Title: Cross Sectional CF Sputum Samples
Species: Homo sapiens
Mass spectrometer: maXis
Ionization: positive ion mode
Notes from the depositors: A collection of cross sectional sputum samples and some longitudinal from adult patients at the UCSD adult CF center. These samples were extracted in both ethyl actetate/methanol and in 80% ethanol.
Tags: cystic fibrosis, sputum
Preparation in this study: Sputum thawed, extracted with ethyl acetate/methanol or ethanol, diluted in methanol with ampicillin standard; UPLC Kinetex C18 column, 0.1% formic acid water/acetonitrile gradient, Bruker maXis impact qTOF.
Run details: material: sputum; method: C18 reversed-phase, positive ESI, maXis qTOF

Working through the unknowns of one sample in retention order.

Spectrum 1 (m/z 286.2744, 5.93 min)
268.2648 100 C17H34NO+ loss of H2O
100.0749 32 C5H10NO+
269.2682 25
226.2509 11
110.9948 10
88.0771 9
167.0355 9
86.0575 8
127.9860 8
101.0754 8
244.1138 8
84.0666 7
272.8679 7
97.9521 7
270.2699 7
215.1019 6
106.0845 6
151.1044 6
230.7837 5
96.0880 5
231.1825 5
111.0806 5 C7H11O+
269.3133 5
234.2971 4
266.2522 4
276.7764 3
268.3355 3
Which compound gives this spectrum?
The ion is C17H36NO2+. A better scan would help confirm this. Confidence 0.96.

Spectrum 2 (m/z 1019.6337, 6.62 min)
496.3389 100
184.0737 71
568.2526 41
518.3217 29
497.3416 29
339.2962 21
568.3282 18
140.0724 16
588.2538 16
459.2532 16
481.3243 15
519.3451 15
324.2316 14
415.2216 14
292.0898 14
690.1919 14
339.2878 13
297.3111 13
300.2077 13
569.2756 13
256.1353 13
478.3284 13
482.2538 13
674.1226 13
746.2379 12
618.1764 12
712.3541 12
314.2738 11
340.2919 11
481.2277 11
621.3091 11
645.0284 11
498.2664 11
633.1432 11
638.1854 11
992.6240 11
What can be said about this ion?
Mass differences fit HCN to 992.6240.

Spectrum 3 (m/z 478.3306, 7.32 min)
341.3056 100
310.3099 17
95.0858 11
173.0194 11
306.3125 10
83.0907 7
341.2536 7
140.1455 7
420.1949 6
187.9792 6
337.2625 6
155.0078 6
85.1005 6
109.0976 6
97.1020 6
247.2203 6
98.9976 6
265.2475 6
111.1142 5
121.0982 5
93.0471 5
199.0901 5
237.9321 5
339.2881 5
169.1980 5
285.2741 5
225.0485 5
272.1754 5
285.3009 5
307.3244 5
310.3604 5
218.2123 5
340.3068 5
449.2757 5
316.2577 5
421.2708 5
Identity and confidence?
Small ions: 97.1020 C7H13+, 95.0858 C7H11+, 85.1005 C6H13+.

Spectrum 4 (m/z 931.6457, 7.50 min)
466.3283 100
467.3318 37
468.3406 21
294.3135 9 C20H40N+
312.3243 7 C20H42NO+
423.2889 6
510.2892 6
488.3103 5
338.2195 5
244.0857 4 C7H20NO4P2+
424.2878 4
437.4341 4 C29H57O2+
262.2546 4
198.0675 4
295.1659 4
168.0775 4
215.0289 4
448.3240 3
469.8793 3
466.4024 3
305.6677 3
375.8442 3
392.2907 3
313.3268 3
490.3067 3
546.3513 3
820.8149 3
572.3459 3
469.3689 3
233.0268 3
425.3203 3
512.3031 3
212.1005 3
385.9547 3
572.4366 3
551.3969 3
Best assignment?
Tentative composition C46H97N2O12P2+. A better scan would help confirm this. Confidence 0.78.

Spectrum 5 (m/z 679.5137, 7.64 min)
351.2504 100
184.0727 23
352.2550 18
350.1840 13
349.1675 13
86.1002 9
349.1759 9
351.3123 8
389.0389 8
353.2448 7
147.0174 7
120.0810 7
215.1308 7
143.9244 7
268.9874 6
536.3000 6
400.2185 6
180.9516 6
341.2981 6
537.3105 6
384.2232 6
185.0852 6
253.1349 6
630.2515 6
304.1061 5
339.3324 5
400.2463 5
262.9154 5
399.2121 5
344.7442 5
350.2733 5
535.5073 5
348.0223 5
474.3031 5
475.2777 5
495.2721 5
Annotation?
Tentative composition C37H73N2NaO5P+. This ion alone may not settle the call.

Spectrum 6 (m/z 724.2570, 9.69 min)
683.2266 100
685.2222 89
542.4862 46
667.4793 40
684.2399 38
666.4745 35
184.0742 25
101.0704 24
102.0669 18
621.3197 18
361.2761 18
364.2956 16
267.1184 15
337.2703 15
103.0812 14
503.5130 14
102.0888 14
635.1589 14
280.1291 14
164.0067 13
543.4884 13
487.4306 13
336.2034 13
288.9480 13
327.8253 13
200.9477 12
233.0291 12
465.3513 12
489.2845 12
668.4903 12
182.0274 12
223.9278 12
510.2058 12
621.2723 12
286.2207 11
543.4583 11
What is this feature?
Small ions: 101.0704 C4H9N2O+.
